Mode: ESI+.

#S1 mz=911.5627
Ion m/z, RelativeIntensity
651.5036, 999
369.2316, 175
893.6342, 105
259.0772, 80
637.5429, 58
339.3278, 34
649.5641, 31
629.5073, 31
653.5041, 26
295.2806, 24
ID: Likely the lipid PI 40:6 (C49H83O13P, [M+H]+). This scan alone may not settle the call. Estimated probability 0.71. Retention 24.8 min.
Peaks:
- 637.5429 C39H73O6+

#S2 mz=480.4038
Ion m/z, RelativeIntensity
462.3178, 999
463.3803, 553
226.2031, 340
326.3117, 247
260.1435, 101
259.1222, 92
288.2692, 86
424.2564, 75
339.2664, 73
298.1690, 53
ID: Best ion formula, uncertain: C29H54NO4+. This scan alone may not settle the call. Retention 24.8 min.

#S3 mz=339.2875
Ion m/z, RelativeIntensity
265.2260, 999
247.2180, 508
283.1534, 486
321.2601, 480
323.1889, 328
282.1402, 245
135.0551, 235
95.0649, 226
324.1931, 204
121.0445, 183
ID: Best ion formula, uncertain: C21H39O3+. This scan alone may not settle the call. Some main peaks are unassigned, so the spectrum may be mixed. Retention 24.8 min.

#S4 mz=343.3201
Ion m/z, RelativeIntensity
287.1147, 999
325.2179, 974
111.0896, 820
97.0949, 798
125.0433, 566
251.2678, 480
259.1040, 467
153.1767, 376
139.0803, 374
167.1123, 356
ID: Best ion formula, uncertain: C21H43O3+. Some main peaks are unassigned, so the spectrum may be mixed. Retention 24.9 min.

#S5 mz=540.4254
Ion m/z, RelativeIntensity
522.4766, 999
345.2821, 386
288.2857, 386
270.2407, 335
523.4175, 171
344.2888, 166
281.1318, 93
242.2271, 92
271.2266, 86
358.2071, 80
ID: Best ion formula, uncertain: C31H58NO6+. Some main peaks are unassigned, so the spectrum may be mixed. Retention 25.0 min.

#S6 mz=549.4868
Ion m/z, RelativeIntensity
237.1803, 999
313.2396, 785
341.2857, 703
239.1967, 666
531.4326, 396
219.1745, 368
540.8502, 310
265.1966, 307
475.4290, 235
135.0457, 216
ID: Ion formula C35H65O4+; adduct and structure open. This scan alone may not settle the call. Retention 25.0 min.

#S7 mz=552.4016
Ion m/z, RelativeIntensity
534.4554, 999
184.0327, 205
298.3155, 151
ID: Ion formula C28H59NO7P+; adduct and structure open. This scan alone may not settle the call. Some main peaks are unassigned, so the spectrum may be mixed. Retention 25.0 min.

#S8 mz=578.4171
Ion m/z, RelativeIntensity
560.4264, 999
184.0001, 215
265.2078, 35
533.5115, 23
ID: Ion formula C30H61NO7P+; adduct and structure open. This scan alone may not settle the call. Some main peaks are unassigned, so the spectrum may be mixed. Retention 25.0 min.

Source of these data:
Organism: Homo sapiens
Acquired on: LTQ Orbitrap Velos
Preparation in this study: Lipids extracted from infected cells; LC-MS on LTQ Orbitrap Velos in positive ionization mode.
Run details: treatment: mock infection; strain: 2B4; method: lipidomics, positive ionization, LTQ Orbitrap Velos; dose: MOI 5; time: 72 h post-infection; material: cells
Project: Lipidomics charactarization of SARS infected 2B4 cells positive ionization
